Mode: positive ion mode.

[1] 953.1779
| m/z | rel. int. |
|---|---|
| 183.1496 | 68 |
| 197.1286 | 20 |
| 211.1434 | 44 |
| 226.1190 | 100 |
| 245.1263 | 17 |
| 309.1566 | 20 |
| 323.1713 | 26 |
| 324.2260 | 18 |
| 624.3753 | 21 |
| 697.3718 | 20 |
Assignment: Formula: undetermined. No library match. Retention time: 305 s.

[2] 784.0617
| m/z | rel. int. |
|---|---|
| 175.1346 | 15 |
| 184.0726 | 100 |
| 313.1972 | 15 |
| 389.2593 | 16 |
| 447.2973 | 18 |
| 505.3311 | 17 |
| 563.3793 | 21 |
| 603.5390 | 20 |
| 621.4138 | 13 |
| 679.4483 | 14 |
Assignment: Formula: undetermined. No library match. Retention time: 575 s.

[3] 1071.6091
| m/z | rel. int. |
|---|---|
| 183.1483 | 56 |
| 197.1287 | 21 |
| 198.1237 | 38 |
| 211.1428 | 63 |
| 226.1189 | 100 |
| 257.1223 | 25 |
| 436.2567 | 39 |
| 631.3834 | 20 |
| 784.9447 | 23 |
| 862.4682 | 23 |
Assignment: Formula: undetermined. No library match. Retention time: 326 s.

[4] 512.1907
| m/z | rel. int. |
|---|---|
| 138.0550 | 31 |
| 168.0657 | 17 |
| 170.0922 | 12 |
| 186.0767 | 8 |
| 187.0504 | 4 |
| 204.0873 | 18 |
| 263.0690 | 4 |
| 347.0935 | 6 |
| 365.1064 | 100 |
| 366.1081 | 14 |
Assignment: By mass alone: 170.0922 C7H12N3O2+, 168.0657 C8H10NO3+, 138.0550 C7H8NO2+. Formula: undetermined. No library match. Retention time: 13 s.

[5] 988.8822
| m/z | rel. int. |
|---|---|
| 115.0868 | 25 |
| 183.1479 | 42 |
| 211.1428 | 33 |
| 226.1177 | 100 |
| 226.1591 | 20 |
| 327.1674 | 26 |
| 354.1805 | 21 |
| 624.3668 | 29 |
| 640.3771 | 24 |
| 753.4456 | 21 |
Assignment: By mass alone: 115.0868 C5H11N2O+. Formula: undetermined. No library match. Retention time: 337 s.

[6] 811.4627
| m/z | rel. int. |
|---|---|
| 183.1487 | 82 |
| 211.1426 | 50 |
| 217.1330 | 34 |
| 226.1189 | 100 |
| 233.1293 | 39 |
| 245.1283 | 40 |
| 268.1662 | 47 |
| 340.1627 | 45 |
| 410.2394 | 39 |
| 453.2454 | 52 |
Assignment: Formula: undetermined. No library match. Retention time: 279 s.

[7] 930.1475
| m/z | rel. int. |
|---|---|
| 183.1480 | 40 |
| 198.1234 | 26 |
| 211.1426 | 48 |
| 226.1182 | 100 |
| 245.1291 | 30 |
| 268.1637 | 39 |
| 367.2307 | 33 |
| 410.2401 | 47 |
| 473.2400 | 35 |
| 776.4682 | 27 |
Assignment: Formula: undetermined. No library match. Retention time: 282 s.

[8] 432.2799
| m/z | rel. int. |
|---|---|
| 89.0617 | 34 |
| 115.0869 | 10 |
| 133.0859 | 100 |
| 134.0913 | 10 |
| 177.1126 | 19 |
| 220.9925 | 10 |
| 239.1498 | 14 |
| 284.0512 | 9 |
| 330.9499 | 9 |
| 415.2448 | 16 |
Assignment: Ion formula probably C18H42NO10+. Retention time: 178 s.
Assigned peaks: m/z 239.1498 C10H23O6+; m/z 177.1126 C8H17O4+; m/z 133.0859 C6H13O3+

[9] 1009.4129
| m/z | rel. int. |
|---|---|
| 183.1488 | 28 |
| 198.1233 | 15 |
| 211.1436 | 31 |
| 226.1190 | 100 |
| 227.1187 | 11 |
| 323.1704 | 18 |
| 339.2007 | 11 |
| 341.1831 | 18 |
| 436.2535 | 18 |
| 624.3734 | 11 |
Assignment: Formula: undetermined. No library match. Retention time: 305 s.

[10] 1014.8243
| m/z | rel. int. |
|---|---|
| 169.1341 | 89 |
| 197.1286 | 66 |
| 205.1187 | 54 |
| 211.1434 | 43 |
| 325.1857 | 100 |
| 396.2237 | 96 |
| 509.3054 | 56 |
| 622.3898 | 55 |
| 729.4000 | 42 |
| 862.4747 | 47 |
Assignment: By mass alone: 169.1341 C9H17N2O+. Formula: undetermined. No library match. Retention time: 274 s.

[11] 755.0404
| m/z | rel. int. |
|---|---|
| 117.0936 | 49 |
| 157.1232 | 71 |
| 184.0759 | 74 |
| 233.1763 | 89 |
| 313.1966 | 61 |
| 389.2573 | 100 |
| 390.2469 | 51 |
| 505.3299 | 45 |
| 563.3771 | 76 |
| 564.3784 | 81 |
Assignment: Formula: undetermined. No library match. Retention time: 563 s.

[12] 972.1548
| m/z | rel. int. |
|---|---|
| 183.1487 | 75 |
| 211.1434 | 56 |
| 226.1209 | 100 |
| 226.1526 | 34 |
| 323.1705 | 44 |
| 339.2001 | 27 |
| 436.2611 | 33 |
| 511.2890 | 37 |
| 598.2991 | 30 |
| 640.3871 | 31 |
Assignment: Formula: undetermined. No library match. Retention time: 302 s.

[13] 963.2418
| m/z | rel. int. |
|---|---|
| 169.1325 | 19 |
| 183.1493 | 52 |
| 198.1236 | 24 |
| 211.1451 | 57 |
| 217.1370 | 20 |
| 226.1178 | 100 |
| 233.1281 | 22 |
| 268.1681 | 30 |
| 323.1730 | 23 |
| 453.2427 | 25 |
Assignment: Formula: undetermined. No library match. Retention time: 307 s.

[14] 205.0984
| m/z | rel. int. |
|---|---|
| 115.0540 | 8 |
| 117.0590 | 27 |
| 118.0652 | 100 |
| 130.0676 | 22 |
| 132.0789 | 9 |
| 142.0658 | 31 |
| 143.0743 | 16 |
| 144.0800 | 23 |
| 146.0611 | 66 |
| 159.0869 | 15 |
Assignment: Precursor loses C2H5NO2 to 130.0676. By mass alone: 142.0658 C10H8N+, 118.0652 C8H8N+, 115.0540 C9H7+. Formula: undetermined. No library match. Retention time: 54 s.

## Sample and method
Organism or sample type: Homo sapiens
Instrument: maXis
Study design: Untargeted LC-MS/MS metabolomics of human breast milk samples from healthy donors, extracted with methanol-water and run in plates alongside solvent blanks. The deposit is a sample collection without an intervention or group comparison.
This injection: material: breast milk; clinical group: healthy; method: positive ESI, C18 RP-UPLC, maXis Impact, 10 uL injection; extract: methanol-water (4:1)
Tags: breast milk, GNPS, SEED CMI
MassIVE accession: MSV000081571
